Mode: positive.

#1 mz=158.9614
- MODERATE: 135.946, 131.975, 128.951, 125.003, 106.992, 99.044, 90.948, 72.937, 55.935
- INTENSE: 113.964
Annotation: Reads as inorganic or metal-containing ion. Elutes at 59 s.

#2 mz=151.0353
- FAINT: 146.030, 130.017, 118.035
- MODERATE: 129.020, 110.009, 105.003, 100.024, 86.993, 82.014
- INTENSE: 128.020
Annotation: Likely magnesium adduct ion: MgC5H7N2O2+. Elutes at 59 s.

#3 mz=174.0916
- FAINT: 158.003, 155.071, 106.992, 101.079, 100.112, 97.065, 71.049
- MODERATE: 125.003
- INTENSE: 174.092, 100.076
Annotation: Tentative composition C11H12NO+. Possibly formed in the source. Elutes at 59 s.
